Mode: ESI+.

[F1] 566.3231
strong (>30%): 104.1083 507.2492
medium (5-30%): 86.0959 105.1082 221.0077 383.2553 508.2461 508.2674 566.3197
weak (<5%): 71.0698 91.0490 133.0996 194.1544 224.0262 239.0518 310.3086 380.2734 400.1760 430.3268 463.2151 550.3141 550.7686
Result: Neutral losses: C3H9N to 507.2492. Likely the lipid LPC 20:4 (C28H50NO7P, [M+Na]+). Eluted at 1036 s.

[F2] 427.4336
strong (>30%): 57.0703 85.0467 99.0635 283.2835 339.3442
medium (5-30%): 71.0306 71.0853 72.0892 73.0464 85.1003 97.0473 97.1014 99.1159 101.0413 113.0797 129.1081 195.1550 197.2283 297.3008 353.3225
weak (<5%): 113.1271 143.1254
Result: No formula scored well. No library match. Eluted at 1037 s.

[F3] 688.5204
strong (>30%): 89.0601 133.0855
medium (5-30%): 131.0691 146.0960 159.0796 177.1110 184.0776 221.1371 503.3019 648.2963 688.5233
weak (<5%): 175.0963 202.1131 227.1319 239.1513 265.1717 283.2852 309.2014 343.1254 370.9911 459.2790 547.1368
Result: Ion C34H74NO12+, likely [M+NH4]+ of C34H70O12; structure open. Class: Organooxygen compounds. Eluted at 1038 s.
Candidates for C34H70O12 [M+NH4]+, with the chance of each: CCCCCCCCCCCCOCCOCCOCCOCCOCCOCCOCCOCCOCCOCCOCCO 0.36; CCCCCCCCCCC(C)OCCOCCOCCOCCOCCOCCOCCOCCOCCOCCOCCO (in silico) 0.04; none of these 0.60

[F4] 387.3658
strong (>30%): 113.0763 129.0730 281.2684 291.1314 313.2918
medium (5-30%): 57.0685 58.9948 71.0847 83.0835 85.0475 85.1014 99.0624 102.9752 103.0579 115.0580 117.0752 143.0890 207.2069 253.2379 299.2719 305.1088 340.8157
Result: Tentative composition C27H47O+. Another ion of the same compound would help confirm this. Much of the strong signal is not assigned to this ion. Eluted at 1039 s.

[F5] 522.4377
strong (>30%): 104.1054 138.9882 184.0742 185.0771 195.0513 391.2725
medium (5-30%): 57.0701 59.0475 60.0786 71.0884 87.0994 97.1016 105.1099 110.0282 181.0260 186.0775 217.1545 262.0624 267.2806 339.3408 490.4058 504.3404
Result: No formula scored well. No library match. Eluted at 1039 s.

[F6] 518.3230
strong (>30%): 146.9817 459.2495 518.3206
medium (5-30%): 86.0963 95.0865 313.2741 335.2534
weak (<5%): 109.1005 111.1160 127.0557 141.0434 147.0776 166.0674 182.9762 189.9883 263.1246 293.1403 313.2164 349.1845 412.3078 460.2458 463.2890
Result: Neutral losses: C3H9N to 459.2495. A weak lead: LPC 16:0, C24H50NO7P, [M+Na]+. Eluted at 1041 s.

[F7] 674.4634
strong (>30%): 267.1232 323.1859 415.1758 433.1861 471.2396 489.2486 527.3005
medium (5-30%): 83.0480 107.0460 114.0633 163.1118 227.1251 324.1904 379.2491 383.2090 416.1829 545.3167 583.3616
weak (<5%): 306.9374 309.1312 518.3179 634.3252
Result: Tentative composition C39H64NO8+. Eluted at 1043 s.
Candidates for C39H60O8 [M+NH4]+, with the chance of each: CC(C)(C)c1cc(CCC(=O)OCC(CO)(CO)COC(=O)CCc2cc(C(C)(C)C)c(O)c(C(C)(C)C)c2)cc(C(C)(C)C)c1O 0.47; none of these 0.53

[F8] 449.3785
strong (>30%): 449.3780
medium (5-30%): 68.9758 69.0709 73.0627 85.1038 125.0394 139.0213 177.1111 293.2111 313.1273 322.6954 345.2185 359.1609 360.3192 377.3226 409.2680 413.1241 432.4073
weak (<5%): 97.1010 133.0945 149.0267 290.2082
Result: No formula scored well. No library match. Eluted at 1043 s.

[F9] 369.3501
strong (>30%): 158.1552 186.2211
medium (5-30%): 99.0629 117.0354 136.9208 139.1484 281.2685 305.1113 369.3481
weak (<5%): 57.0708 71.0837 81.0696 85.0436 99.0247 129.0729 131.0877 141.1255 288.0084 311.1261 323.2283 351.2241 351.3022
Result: Tentative composition C27H45+. This scan alone may not settle the call. Much of the strong signal is not assigned to this ion. Eluted at 1044 s.

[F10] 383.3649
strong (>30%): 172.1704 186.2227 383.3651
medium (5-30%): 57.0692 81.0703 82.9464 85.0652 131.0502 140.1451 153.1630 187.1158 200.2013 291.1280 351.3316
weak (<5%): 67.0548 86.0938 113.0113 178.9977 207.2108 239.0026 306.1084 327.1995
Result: Ion C23H47N2O2+, likely [M+H]+ of C23H46N2O2; structure open. Eluted at 1044 s.

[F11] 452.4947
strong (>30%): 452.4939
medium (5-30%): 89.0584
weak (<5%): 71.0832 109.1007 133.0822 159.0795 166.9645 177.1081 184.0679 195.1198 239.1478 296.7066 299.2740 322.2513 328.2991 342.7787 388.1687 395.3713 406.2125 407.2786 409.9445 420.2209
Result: No formula scored well. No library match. Eluted at 1044 s.

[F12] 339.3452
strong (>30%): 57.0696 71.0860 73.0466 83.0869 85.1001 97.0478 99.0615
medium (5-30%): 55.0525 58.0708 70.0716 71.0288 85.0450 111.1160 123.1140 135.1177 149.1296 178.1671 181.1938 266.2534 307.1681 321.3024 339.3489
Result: Tentative composition C22H44NO+. The selected precursor is its M+1 isotope peak. Eluted at 1045 s.

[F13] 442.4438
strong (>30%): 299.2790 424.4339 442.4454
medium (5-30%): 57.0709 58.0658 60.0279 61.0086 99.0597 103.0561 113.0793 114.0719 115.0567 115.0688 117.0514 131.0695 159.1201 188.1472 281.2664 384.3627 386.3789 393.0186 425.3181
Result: Neutral losses: H2O to 424.4339, C4H8 to 386.3789. No formula scored well. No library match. Eluted at 1045 s.

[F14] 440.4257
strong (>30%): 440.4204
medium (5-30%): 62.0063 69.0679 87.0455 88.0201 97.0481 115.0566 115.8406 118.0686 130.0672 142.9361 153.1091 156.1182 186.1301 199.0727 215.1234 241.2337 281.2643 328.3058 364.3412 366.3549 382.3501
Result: No formula scored well. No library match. Eluted at 1046 s.

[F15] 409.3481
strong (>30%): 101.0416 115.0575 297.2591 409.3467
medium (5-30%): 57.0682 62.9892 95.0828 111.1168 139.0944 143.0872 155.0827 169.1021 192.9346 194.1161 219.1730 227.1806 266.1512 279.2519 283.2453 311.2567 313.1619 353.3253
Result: No formula scored well. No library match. Eluted at 1046 s.

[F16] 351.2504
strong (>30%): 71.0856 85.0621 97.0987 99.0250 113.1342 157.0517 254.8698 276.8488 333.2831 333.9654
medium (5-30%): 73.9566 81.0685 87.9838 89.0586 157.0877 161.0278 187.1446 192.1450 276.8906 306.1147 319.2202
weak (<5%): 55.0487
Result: No formula scored well. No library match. Eluted at 1046 s.

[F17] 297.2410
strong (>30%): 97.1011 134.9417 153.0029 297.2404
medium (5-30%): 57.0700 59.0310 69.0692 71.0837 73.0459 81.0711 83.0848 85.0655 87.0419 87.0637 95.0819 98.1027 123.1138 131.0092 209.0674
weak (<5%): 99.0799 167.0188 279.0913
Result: Tentative composition C18H33O3+. The call may need more than this one scan. Eluted at 1046 s.

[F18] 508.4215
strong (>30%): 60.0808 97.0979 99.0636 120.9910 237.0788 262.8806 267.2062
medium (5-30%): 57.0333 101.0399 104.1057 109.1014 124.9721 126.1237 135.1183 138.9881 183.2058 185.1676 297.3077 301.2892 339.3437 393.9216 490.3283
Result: No formula scored well. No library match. Eluted at 1047 s.

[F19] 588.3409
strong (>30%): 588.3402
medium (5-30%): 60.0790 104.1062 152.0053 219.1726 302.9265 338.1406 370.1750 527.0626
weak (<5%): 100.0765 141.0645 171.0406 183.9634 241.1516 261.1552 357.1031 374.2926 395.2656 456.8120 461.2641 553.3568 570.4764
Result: No formula scored well. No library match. Eluted at 1047 s.

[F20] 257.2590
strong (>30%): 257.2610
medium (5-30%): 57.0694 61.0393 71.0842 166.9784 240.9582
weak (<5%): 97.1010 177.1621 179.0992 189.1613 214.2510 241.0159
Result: Neutral losses: HNCO to 214.2510. No formula scored well. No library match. Eluted at 1047 s.

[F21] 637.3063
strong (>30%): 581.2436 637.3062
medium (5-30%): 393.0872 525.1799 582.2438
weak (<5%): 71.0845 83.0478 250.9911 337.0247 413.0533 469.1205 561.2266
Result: Neutral losses: C4H8 to 581.2436. Tentative composition C33H51O8P2+. Another ion of the same compound would help confirm this. Eluted at 1047 s.

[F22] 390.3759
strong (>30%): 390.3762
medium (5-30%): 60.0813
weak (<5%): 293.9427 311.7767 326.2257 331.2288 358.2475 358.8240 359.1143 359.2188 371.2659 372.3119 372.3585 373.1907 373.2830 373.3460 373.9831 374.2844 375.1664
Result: Neutral losses: NH3 to 373.3460. No formula scored well. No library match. Eluted at 1049 s.

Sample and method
Instrument: 6545 Q-TOF LC/MS
Run type: pooled QC
Title: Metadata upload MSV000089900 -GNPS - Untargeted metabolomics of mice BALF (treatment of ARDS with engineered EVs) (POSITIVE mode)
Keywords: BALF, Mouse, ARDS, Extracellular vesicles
